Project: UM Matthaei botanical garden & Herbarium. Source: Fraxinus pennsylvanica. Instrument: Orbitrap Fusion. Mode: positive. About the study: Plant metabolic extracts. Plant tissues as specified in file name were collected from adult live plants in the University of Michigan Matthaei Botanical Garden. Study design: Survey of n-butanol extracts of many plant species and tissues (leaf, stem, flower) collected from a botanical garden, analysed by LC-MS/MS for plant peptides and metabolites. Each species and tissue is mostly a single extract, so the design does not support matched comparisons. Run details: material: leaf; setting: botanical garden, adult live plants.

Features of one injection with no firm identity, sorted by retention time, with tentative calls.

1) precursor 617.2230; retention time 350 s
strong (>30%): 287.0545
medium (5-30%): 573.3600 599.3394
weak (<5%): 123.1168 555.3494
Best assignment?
C31H37O13+; most likely C31H36O13 as [M+H]+. No structure assigned. Class: Flavonoids. Estimated probability 0.90.
Fragment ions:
- 123.1168 C9H15+
- 287.0545 C15H11O6+

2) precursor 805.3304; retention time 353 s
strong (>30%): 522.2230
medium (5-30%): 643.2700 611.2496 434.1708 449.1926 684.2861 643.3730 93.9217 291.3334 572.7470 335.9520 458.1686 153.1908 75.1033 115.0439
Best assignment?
Likely Ep-PxB-5, C=CC1=C(C)C(=Cc2[nH]c(C3c4[nH]c(Cc5[nH]c(C=O)c(C)c5CCOC5OC(CO)C(O)C(O)C5O)c(C)c4C(=O)C3C(=O)OC)c(CCC(=O)O)c2C)NC1=O or a close isomer (C41H48N4O13, [M+H]+). Class: Tetrapyrroles and derivatives. This scan alone may not settle the call. Estimated probability 0.73.
Ranked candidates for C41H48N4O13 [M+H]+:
- 0.73 Ep-PxB-5, C=CC1=C(C)C(=Cc2[nH]c(C3c4[nH]c(Cc5[nH]c(C=O)c(C)c5CCOC5OC(CO)C(O)C(O)C5O)c(C)c4C(=O)C3C(=O)OC)c(CCC(=O)O)c2C)NC1=O
- 0.27 something else
Fragment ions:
- 434.1708 C24H24N3O5+
- 449.1926 C22H29N2O8+
- 522.2230 C28H32N3O7+
- 684.2861 C35H44N2O12+•

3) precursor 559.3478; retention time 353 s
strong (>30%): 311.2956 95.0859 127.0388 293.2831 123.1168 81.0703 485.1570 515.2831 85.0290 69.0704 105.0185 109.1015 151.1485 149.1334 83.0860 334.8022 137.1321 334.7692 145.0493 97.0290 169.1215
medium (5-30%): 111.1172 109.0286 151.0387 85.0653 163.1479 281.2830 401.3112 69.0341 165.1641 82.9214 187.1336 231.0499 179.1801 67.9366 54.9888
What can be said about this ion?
Tentative composition C29H51O10+. Estimated probability 0.81.
Fragment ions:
- 69.0341 C4H5O+
- 69.0704 C5H9+
- 81.0703 C6H9+
- 83.0860 C6H11+
- 85.0290 C4H5O2+
- 85.0653 C5H9O+
- 95.0859 C7H11+
- 97.0290 C5H5O2+
- 105.0185 C3H5O4+
- 109.0286 C6H5O2+
- 109.1015 C8H13+
- 111.1172 C8H15+
- 123.1168 C9H15+
- 127.0388 C6H7O3+
- 137.1321 C10H17+
- 145.0493 C6H9O4+
- 151.0387 C8H7O3+
- 151.1485 C11H19+
- 163.1479 C12H19+
- 165.1641 C12H21+
- 169.1215 C10H17O2+
- 179.1801 C13H23+
- 187.1336 C10H19O3+
- 231.0499 C9H11O7+
- 281.2830 C19H37O+
- 293.2831 C20H37O+
- 311.2956 C20H39O2+
- 515.2831 C26H43O10+ loss of C3H8

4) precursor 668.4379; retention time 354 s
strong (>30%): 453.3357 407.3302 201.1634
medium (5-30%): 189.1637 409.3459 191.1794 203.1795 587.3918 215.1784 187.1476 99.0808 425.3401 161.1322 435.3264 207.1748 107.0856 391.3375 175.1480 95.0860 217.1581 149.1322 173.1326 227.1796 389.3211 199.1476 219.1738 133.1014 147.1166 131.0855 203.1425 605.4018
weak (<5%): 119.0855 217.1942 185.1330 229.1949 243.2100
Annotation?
C36H62NO10+; most likely C36H58O10 as [M+NH4]+. No structure assigned. Class: Prenol lipids. Estimated probability 0.98.
Fragment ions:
- 95.0860 C7H11+
- 99.0808 C6H11O+
- 107.0856 C8H11+
- 119.0855 C9H11+
- 131.0855 C10H11+
- 133.1014 C10H13+
- 147.1166 C11H15+
- 149.1322 C11H17+
- 161.1322 C12H17+
- 173.1326 C13H17+
- 175.1480 C13H19+
- 185.1330 C14H17+
- 187.1476 C14H19+
- 189.1637 C14H21+
- 191.1794 C14H23+
- 199.1476 C15H19+
- 201.1634 C15H21+
- 203.1425 C14H19O+
- 203.1795 C15H23+
- 207.1748 C14H23O+
- 215.1784 C16H23+
- 217.1581 C15H21O+
- 217.1942 C16H25+
- 219.1738 C15H23O+
- 227.1796 C17H23+
- 229.1949 C17H25+
- 243.2100 C18H27+
- 409.3459 C29H45O+
- 425.3401 C29H45O2+
- 587.3918 C35H55O7+ loss of CH7NO3
- 605.4018 C35H57O8+ loss of CH5NO2

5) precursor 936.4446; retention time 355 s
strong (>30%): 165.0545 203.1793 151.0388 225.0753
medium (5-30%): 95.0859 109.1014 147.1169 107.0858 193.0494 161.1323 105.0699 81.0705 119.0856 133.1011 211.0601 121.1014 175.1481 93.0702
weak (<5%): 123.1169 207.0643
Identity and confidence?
Fragments with one fitting formula: 161.1323 C12H17+, 147.1169 C11H15+, 133.1011 C10H13+, 121.1014 C9H13+, 119.0856 C9H11+, 109.1014 C8H13+, 107.0858 C8H11+, 105.0699 C8H9+, 95.0859 C7H11+, 93.0702 C7H9+, 81.0705 C6H9+.

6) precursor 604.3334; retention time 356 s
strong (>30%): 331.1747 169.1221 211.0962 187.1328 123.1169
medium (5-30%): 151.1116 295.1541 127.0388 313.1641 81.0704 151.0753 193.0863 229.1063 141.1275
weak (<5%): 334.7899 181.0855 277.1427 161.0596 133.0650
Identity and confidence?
Tentative composition C29H50NO12+. This scan alone may not settle the call. Estimated probability 0.71.
Fragment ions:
- 81.0704 C6H9+
- 123.1169 C9H15+
- 127.0388 C6H7O3+
- 133.0650 C9H9O+
- 141.1275 C9H17O+
- 151.0753 C9H11O2+
- 151.1116 C10H15O+
- 161.0596 C10H9O2+
- 169.1221 C10H17O2+
- 181.0855 C10H13O3+
- 187.1328 C10H19O3+
- 193.0863 C11H13O3+
- 211.0962 C11H15O4+
- 229.1063 C11H17O5+
- 277.1427 C16H21O4+
- 295.1541 C16H23O5+
- 313.1641 C16H25O6+
- 331.1747 C16H27O7+

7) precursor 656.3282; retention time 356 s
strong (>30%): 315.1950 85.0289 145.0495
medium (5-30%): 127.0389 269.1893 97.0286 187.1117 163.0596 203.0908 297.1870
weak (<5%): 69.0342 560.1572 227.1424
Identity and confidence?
C32H50NO13+; most likely C32H46O13 as [M+NH4]+. No structure assigned. Estimated probability 0.87.
Fragment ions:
- 69.0342 C4H5O+
- 85.0289 C4H5O2+
- 97.0286 C5H5O2+
- 127.0389 C6H7O3+
- 145.0495 C6H9O4+
- 163.0596 C6H11O5+
- 187.1117 C13H15O+
- 203.0908 C9H15O5+
- 227.1424 C16H19O+
- 269.1893 C19H25O+
- 315.1950 C20H27O3+

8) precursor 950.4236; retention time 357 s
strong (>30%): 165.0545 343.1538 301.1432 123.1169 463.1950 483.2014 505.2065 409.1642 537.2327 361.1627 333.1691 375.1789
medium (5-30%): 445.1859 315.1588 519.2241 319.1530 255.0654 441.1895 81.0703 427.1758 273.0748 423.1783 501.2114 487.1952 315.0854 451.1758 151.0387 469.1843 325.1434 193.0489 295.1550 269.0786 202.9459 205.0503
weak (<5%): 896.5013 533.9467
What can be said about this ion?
Fragments with one fitting formula: 123.1169 C9H15+, 81.0703 C6H9+.

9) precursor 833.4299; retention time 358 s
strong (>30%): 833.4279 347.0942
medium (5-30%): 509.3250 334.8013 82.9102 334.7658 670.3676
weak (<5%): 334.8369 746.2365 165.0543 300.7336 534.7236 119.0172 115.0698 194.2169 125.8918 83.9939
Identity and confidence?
Tentative composition C42H66NaO15+. This scan alone may not settle the call. Estimated probability 0.88.
Ranked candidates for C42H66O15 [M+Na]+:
- 0.11 C=C(C(=O)O)C1CCC2(C)C(CC=C3C4CC(C)(C)CCC4(C(=O)OC4OC(COC5OC(CO)C(O)C(O)C5O)C(O)C(O)C4O)CCC32C)C1(C)CCCO
- 0.06 Rivaloside B, CC1(C)CCC2(C(=O)OC3OC(COC4OC(CO)C(O)C(O)C4O)C(O)C(O)C3O)CCC3(C)C(=CCC4C5(C)CC(O)C(O)C(C)(C)C5CCC43C)C2C1=O
- 0.83 something else
Fragment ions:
- 165.0543 C9H9O3+
- 347.0942 C12H20NaO10+
- 670.3676 C36H55NaO10+•
- 833.4279 precursor

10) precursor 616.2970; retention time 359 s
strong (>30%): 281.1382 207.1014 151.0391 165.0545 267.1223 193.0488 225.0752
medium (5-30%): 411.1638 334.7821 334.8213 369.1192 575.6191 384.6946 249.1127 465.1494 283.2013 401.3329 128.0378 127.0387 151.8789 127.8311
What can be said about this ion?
C29H46NO13+; most likely C29H42O13 as [M+NH4]+. No structure assigned. This scan alone may not settle the call. Estimated probability 0.78.
Fragment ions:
- 127.0387 C6H7O3+
- 151.0391 C8H7O3+
- 165.0545 C9H9O3+
- 193.0488 C10H9O4+
- 207.1014 C12H15O3+
- 225.0752 C11H13O5+
- 249.1127 C14H17O4+
- 267.1223 C14H19O5+
- 281.1382 C15H21O5+
- 369.1192 C17H21O9+
- 411.1638 C20H27O9+

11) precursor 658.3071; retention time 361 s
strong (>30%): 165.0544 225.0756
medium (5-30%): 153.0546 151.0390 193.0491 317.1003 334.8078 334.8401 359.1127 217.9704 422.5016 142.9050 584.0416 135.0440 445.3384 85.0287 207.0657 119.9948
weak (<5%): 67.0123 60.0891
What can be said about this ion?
Tentative composition C31H48NO14+. Estimated probability 0.65.
Fragment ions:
- 85.0287 C4H5O2+
- 135.0440 C8H7O2+
- 151.0390 C8H7O3+
- 153.0546 C8H9O3+
- 165.0544 C9H9O3+
- 193.0491 C10H9O4+
- 207.0657 C11H11O4+
- 225.0756 C11H13O5+
- 317.1003 C17H17O6+
- 359.1127 C19H19O7+

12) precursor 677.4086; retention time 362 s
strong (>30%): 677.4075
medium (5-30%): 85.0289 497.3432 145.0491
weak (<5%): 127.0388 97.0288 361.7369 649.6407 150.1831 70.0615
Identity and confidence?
Neutral losses: C6H12O6 to 497.3432. Fragments with one fitting formula: 127.0388 C6H7O3+, 97.0288 C5H5O2+, 85.0289 C4H5O2+. Tentative formulas, best first: C32H62NaO13+, score 0.45; C38H63O6P2+, score 0.29; C38H61O8S+, score 0.25.

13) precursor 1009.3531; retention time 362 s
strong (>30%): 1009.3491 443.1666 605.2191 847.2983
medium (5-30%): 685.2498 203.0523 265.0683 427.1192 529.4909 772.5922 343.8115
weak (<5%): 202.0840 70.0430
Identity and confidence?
Neutral losses: C6H10O5 to 847.2983, C12H20O10 to 685.2498.

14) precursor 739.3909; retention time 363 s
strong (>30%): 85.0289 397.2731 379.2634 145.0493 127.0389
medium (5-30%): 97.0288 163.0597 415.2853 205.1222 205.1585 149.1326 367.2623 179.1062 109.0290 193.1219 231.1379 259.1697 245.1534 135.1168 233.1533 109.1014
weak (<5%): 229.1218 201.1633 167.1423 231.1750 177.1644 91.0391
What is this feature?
C38H59O14+; most likely C38H58O14 as [M+H]+. No structure assigned. Estimated probability 0.76.
Fragment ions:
- 85.0289 C4H5O2+
- 91.0391 C3H7O3+
- 97.0288 C5H5O2+
- 109.0290 C6H5O2+
- 109.1014 C8H13+
- 127.0389 C6H7O3+
- 135.1168 C10H15+
- 145.0493 C6H9O4+
- 149.1326 C11H17+
- 163.0597 C6H11O5+
- 167.1423 C11H19O+
- 177.1644 C13H21+
- 179.1062 C11H15O2+
- 193.1219 C12H17O2+
- 201.1633 C15H21+
- 205.1222 C13H17O2+
- 205.1585 C14H21O+
- 229.1218 C15H17O2+
- 231.1379 C15H19O2+
- 231.1750 C16H23O+
- 233.1533 C15H21O2+
- 245.1534 C16H21O2+
- 259.1697 C17H23O2+
- 367.2623 C25H35O2+
- 379.2634 C26H35O2+
- 397.2731 C26H37O3+
- 415.2853 C26H39O4+

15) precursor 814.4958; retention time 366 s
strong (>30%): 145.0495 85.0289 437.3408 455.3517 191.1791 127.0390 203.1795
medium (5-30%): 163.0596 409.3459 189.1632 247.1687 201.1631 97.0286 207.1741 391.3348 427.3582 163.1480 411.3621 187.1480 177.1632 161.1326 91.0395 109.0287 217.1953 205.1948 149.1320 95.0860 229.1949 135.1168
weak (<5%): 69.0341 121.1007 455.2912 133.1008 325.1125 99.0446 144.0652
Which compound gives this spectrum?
[M+NH4]+ of C42H68O14; a weak lead is Caryocaroside II-1, CC1(C)CCC2(C(=O)O)CCC3(C)C(=CCC4C5(C)CCC(OC6OC(CO)C(O)C(OC7OC(CO)C(O)C(O)C7O)C6O)C(C)(CO)C5CCC43C)C2C1 or something close to it. Class: Prenol lipids. Estimated probability 0.52.
Fragment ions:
- 69.0341 C4H5O+
- 85.0289 C4H5O2+
- 91.0395 C3H7O3+
- 95.0860 C7H11+
- 97.0286 C5H5O2+
- 99.0446 C5H7O2+
- 109.0287 C6H5O2+
- 121.1007 C9H13+
- 127.0390 C6H7O3+
- 133.1008 C10H13+
- 135.1168 C10H15+
- 145.0495 C6H9O4+
- 149.1320 C11H17+
- 161.1326 C12H17+
- 163.0596 C6H11O5+
- 163.1480 C12H19+
- 177.1632 C13H21+
- 187.1480 C14H19+
- 189.1632 C14H21+
- 191.1791 C14H23+
- 201.1631 C15H21+
- 203.1795 C15H23+
- 205.1948 C15H25+
- 207.1741 C14H23O+
- 217.1953 C16H25+
- 229.1949 C17H25+
- 247.1687 C16H23O2+
- 325.1125 C12H21O10+
- 391.3348 C29H43+
- 409.3459 C29H45O+
- 411.3621 C29H47O+
- 427.3582 C29H47O2+
- 437.3408 C30H45O2+
- 455.3517 C30H47O3+

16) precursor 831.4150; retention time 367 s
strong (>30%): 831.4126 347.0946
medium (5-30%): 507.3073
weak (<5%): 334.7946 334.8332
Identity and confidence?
Tentative composition C42H64NaO15+. Estimated probability 0.85.
Fragment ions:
- 347.0946 C12H20NaO10+
- 507.3073 C30H44NaO5+
- 831.4126 precursor
